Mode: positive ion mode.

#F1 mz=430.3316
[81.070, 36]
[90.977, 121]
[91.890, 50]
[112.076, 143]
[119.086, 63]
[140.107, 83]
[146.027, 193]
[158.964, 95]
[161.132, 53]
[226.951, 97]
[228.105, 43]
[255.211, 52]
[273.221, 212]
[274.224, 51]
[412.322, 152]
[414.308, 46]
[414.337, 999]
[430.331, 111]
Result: Ion formula probably C27H44NO3+. Observed at 3.8 min.

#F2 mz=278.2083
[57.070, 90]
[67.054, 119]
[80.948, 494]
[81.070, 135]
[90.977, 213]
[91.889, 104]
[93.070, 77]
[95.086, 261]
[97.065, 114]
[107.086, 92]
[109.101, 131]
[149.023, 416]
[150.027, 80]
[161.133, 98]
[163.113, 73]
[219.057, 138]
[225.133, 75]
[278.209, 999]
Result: By mass alone: 109.101 C8H13+, 97.065 C6H9O+, 95.086 C7H11+, 81.070 C6H9+, 67.054 C5H7+, 57.070 C4H9+. Observed at 4.7 min.

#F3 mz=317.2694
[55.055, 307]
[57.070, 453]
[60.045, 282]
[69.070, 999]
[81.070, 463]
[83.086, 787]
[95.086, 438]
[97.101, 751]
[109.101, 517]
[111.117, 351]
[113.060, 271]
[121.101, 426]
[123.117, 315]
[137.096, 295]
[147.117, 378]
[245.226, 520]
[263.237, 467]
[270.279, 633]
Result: [M+H]+ of C18H36O4; probably 9,10-Dihydroxystearic acid, CCCCCCCCC(O)C(O)CCCCCCCC(=O)O or a near isomer. Estimated probability 0.80. Observed at 4.7 min.
Peaks: 55.055 = C4H7+; 57.070 = C4H9+; 69.070 = C5H9+; 81.070 = C6H9+; 83.086 = C6H11+; 95.086 = C7H11+; 97.101 = C7H13+; 109.101 = C8H13+; 111.117 = C8H15+; 113.060 = C6H9O2+; 121.101 = C9H13+; 123.117 = C9H15+; 137.096 = C9H13O+; 147.117 = C11H15+; 245.226 = C18H29+ (loss of H8O4); 263.237 = C18H31O+ (loss of 3 H2O)
